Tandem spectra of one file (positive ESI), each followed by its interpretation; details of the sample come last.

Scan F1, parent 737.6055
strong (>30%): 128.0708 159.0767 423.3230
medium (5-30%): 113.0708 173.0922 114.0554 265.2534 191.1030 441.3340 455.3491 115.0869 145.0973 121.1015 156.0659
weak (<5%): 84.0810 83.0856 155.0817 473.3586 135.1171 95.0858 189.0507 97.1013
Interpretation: Formula candidates: C43H81N2O7+, score 0.32. By mass alone: 173.0922 C7H13N2O3+, 159.0767 C6H11N2O3+, 156.0659 C7H10NO3+, 145.0973 C6H13N2O2+, 128.0708 C6H10NO2+, 115.0869 C5H11N2O+, 114.0554 C5H8NO2+, 113.0708 C5H9N2O+. RT 732 s.

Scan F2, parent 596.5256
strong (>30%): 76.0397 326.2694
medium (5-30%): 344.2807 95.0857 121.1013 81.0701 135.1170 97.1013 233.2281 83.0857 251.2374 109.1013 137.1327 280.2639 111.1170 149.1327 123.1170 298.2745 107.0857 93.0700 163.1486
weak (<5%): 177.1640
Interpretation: Tentatively CC(C)CCCCCCCCCCCCCC(=O)OC(CCCCCCCCCCCC(C)C)CC(=O)NCC(=O)O or a related isomer (C36H69NO5, [M+H]+). Likely class: Carboxylic acids and derivatives. Estimated probability 0.51. RT 727 s.
Candidates for C36H69NO5 [M+H]+, with the chance of each: CC(C)CCCCCCCCCCCCCC(=O)OC(CCCCCCCCCCCC(C)C)CC(=O)NCC(=O)O 0.29; 2-(9-heptadecanoyloxyheptadecanoylamino)acetic acid, CCCCCCCCCCCCCCCCC(=O)OC(CCCCCCCC)CCCCCCCC(=O)NCC(=O)O 0.05; other 0.66
Peaks: 344.2807 C19H38NO4+; 326.2694 C19H36NO3+; 298.2745 C18H36NO2+; 280.2639 C18H34NO+; 251.2374 C17H31O+; 177.1640 C13H21+; 163.1486 C12H19+; 149.1327 C11H17+; 137.1327 C10H17+; 135.1170 C10H15+; 111.1170 C8H15+; 109.1013 C8H13+; 107.0857 C8H11+; 97.1013 C7H13+; 95.0857 C7H11+; 93.0700 C7H9+; 83.0857 C6H11+; 81.0701 C6H9+; 76.0397 C2H6NO2+

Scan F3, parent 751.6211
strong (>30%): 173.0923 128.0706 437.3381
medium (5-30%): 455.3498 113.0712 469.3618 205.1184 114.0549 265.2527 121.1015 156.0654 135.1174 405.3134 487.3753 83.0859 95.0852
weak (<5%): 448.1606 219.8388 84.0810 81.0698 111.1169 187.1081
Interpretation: Formula candidates: C44H83N2O7+, score 0.28. By mass alone: 173.0923 C7H13N2O3+, 156.0654 C7H10NO3+, 135.1174 C10H15+, 128.0706 C6H10NO2+, 114.0549 C5H8NO2+, 113.0712 C5H9N2O+, 95.0852 C7H11+, 83.0859 C6H11+. RT 783 s.

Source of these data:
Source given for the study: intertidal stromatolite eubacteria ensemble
Mass spectrometer: Q Exactive
Preparation in this study: Stromatolite extracts and Combiflash C18 fractions analysed by LC-MS/MS on a Q Exactive.
Sample: setting: intertidal pool
Dataset: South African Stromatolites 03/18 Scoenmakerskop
